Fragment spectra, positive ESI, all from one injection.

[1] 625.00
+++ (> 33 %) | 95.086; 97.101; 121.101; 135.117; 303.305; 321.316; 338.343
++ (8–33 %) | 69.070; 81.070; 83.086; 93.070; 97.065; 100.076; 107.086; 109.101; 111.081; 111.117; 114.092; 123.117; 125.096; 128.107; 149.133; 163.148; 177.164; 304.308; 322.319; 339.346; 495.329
Reads as siloxane background ion. A better scan would help confirm this. Confidence 0.93. It comes off at 12.7 min.

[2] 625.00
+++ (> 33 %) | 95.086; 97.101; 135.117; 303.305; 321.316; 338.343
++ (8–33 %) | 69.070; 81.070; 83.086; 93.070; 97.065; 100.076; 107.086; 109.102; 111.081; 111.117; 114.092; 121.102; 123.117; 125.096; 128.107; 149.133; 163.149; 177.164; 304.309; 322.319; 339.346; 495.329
Reads as siloxane background ion. A better scan would help confirm this. Confidence 0.93. It comes off at 12.7 min.

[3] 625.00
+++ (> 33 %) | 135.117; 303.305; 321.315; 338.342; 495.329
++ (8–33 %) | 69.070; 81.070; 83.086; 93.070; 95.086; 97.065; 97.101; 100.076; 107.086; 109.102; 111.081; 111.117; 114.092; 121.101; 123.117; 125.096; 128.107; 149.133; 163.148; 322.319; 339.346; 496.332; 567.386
Reads as siloxane background ion. A better scan would help confirm this. Confidence 0.93. It comes off at 12.7 min.

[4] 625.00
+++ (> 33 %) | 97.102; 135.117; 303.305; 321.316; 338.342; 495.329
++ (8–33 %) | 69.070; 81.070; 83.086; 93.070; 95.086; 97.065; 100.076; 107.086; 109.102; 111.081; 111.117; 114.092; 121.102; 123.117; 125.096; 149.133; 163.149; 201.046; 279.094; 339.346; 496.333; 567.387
Reads as siloxane background ion. A better scan would help confirm this. Confidence 0.93. It comes off at 12.7 min.

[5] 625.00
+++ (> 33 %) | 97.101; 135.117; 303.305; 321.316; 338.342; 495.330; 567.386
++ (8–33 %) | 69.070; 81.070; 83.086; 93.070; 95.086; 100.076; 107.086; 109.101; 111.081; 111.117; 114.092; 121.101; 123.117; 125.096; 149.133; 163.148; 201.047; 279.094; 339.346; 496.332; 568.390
Reads as siloxane background ion. A better scan would help confirm this. Confidence 0.93. It comes off at 12.7 min.

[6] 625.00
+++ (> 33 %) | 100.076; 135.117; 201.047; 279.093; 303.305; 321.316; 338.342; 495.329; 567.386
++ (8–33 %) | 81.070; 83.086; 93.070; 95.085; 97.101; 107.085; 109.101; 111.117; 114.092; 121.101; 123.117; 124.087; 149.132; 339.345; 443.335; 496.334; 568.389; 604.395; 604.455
Reads as siloxane background ion. A better scan would help confirm this. Confidence 0.93. It comes off at 12.7 min.

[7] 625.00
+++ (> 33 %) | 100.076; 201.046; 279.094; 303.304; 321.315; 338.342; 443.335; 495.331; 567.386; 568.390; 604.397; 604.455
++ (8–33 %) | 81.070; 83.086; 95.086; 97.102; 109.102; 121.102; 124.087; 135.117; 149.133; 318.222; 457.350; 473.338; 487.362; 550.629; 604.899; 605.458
Reads as siloxane background ion. A better scan would help confirm this. Confidence 0.93. It comes off at 12.7 min.

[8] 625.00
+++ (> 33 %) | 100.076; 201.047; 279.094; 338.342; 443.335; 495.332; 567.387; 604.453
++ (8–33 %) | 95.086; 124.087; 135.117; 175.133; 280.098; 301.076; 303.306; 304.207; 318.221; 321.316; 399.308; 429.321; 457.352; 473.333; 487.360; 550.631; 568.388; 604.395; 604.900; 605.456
Reads as siloxane background ion. A better scan would help confirm this. Confidence 0.93. It comes off at 12.7 min.

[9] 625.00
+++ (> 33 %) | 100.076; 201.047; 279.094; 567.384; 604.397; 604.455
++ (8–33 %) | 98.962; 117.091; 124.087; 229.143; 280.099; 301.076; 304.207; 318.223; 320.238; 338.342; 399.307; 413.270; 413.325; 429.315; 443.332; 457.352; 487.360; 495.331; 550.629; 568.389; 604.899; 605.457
Reads as siloxane background ion. A better scan would help confirm this. Confidence 0.93. It comes off at 12.7 min.

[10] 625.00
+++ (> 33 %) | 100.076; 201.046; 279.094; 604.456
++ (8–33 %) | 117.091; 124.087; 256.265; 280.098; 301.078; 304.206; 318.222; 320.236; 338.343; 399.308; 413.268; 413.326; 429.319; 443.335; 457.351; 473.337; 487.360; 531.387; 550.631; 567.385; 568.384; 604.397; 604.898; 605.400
Reads as siloxane background ion. A better scan would help confirm this. Confidence 0.93. It comes off at 12.7 min.

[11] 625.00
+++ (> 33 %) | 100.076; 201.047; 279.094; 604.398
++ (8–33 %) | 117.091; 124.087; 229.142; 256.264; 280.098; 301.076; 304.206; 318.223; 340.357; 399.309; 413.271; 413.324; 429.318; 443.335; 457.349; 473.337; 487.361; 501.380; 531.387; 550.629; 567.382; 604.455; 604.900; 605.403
Reads as siloxane background ion. A better scan would help confirm this. Confidence 0.93. It comes off at 12.7 min.

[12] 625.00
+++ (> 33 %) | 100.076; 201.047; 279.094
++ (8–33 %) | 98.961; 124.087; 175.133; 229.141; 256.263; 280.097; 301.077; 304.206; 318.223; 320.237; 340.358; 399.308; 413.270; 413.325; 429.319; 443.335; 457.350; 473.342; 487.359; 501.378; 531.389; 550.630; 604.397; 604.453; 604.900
Reads as siloxane background ion. A better scan would help confirm this. Confidence 0.93. It comes off at 12.7 min.

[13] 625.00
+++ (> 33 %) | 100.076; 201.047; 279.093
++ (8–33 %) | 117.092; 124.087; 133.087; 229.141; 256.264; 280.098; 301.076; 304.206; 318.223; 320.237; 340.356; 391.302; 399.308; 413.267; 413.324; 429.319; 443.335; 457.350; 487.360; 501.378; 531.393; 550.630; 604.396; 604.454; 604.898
Reads as siloxane background ion. A better scan would help confirm this. Confidence 0.93. It comes off at 12.7 min.

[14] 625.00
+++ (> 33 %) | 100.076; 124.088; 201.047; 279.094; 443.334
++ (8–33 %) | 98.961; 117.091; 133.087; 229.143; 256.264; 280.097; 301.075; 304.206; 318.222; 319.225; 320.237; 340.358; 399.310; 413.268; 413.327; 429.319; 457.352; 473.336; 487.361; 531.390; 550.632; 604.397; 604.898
Reads as siloxane background ion. A better scan would help confirm this. Confidence 0.93. It comes off at 12.7 min.

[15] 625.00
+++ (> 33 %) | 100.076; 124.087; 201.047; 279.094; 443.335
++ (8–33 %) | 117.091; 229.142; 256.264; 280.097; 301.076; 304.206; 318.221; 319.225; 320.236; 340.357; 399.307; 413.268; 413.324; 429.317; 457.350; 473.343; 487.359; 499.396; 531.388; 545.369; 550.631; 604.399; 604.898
Reads as siloxane background ion. A better scan would help confirm this. Confidence 0.93. It comes off at 12.8 min.

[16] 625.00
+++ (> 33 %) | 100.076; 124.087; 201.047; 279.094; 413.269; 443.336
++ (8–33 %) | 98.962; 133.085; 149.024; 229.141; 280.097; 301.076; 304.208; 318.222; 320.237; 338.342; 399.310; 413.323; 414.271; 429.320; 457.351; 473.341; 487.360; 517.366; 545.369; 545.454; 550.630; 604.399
Reads as siloxane background ion. A better scan would help confirm this. Confidence 0.93. It comes off at 12.8 min.

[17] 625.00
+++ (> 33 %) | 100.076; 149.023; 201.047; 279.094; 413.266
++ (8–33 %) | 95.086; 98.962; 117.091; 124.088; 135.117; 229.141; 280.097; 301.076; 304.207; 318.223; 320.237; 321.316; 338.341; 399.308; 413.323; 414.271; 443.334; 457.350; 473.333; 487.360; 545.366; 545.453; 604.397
Reads as siloxane background ion. A better scan would help confirm this. Confidence 0.93. It comes off at 12.8 min.

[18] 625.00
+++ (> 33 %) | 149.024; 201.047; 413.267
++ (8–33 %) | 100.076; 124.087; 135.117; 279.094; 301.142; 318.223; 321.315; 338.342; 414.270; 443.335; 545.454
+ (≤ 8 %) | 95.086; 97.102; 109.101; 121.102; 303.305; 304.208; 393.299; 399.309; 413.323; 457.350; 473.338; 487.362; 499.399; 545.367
Reads as siloxane background ion. A better scan would help confirm this. Confidence 0.93. It comes off at 12.8 min.

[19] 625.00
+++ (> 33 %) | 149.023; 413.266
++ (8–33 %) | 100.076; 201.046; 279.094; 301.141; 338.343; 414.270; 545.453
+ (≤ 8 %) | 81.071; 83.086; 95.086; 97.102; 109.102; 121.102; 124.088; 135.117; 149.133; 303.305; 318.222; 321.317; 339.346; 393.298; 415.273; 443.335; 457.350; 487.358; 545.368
Reads as siloxane background ion. A better scan would help confirm this. Confidence 0.93. It comes off at 12.8 min.

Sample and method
Source given for the study: cover crops
Sample: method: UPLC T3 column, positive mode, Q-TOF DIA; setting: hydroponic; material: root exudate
Data set: CoverCrop RootExudates LCMS/MS DIA
Accession: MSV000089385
